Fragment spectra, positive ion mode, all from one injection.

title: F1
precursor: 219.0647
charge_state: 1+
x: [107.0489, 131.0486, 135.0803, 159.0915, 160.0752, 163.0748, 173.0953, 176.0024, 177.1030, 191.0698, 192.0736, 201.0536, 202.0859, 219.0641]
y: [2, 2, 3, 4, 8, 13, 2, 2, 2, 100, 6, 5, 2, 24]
annotation: [null, null, null, null, null, "C10H11O2+ (loss of C2O2)", null, null, null, "C11H11O3+ (loss of CO)", null, "C12H9O3+ (loss of H2O)", null, "C12H11O4+ precursor"]
Call: Ion formula C12H11O4+; adduct and structure open. This scan alone may not settle the call. Estimated probability 0.97. Observed at 2.7 min.

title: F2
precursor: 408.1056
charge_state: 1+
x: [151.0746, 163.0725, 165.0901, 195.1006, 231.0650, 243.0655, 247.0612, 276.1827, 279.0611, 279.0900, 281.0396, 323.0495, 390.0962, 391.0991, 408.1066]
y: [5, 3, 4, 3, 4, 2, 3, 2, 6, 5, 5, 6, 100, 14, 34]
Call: Precursor loses H2O to 390.0962. Observed at 3.7 min.

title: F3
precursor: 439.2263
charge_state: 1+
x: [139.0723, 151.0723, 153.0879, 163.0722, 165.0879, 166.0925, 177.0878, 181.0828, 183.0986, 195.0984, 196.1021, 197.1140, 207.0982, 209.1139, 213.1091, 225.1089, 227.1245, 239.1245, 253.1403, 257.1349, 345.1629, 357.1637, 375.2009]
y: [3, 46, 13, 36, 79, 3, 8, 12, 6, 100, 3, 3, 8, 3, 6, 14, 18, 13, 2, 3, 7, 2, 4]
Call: No annotation. Observed at 3.1 min.

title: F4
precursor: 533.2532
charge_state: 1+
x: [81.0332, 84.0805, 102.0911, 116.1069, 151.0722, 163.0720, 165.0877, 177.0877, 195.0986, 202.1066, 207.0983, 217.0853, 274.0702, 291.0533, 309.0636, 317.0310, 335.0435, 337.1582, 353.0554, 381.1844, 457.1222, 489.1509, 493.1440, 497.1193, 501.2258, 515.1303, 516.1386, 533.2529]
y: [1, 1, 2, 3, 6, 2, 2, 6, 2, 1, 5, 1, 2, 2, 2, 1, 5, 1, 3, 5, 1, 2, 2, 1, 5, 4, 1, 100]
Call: By mass alone: 116.1069 C6H14NO+, 102.0911 C5H12NO+, 84.0805 C5H10N+, 81.0332 C5H5O+. Observed at 3.5 min.

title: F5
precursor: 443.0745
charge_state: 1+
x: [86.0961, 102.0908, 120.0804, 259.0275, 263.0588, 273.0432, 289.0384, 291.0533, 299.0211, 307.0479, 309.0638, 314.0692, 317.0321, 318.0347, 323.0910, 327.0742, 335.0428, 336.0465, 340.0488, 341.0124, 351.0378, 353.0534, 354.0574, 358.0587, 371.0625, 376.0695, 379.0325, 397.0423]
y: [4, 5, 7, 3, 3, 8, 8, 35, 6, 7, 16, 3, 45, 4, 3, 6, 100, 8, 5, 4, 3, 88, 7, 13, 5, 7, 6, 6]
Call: By mass alone: 120.0804 C8H10N+, 102.0908 C5H12NO+. Observed at 3.3 min.

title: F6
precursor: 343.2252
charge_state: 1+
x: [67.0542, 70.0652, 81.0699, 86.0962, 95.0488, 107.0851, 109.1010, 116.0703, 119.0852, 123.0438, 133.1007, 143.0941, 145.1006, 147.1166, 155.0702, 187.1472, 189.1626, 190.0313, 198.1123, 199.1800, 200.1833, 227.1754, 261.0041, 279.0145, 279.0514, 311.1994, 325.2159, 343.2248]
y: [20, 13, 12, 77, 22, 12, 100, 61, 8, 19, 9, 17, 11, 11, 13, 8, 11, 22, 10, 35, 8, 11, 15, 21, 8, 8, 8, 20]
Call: By mass alone: 155.0702 C8H11O3+, 147.1166 C11H15+, 145.1006 C11H13+, 133.1007 C10H13+, 123.0438 C7H7O2+, 119.0852 C9H11+, 116.0703 C5H10NO2+, 109.1010 C8H13+, 107.0851 C8H11+, 95.0488 C6H7O+, 86.0962 C5H12N+, 81.0699 C6H9+, 70.0652 C4H8N+, 67.0542 C5H7+. Commonly read as 86.0962 (leucine or isoleucine immonium), though other structures fit. Observed at 2.8 min.

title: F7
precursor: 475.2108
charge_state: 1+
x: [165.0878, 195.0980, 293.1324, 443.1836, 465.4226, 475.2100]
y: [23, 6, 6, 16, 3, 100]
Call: Tentative formulas, best first: C24H36NaO6S+, score 0.27. Observed at 2.2 min.

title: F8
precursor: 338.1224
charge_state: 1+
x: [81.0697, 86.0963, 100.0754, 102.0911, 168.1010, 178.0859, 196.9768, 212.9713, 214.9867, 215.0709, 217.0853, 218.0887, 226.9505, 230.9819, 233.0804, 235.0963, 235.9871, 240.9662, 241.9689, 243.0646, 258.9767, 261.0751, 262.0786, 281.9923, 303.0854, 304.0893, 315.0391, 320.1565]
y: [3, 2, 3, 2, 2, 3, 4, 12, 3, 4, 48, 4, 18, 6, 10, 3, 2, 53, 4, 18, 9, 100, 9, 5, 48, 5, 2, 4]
annotation: [null, null, null, null, null, null, null, null, null, null, "C13H13O3+ (loss of C3H7NO4)", null, null, null, "C13H13O4+ (loss of C3H7NO3)", null, null, null, null, "C14H11O4+ (loss of C2H9NO3)", null, "C14H13O5+ (loss of C2H7NO2)", null, null, "C16H15O6+ (loss of H2O + NH3)", null, null, null]
Call: C16H20NO7+; most likely C16H16O7 as [M+NH4]+. No structure assigned. Another ion of the same compound would help confirm this. Estimated probability 0.86. Observed at 3.5 min.

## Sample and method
Organism: Alternaria
Acquired on: Q Exactive
Study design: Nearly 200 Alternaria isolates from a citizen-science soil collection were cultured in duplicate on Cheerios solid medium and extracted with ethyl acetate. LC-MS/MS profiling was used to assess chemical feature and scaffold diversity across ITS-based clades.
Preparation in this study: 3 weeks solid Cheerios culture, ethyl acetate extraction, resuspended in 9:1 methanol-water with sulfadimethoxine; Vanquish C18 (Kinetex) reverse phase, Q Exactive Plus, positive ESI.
Extract: ethyl acetate
Time: 3 weeks
Method: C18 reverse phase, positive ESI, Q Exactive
Material: fungal culture extract
Dataset: Chemical and Genetic Fungal Diversity
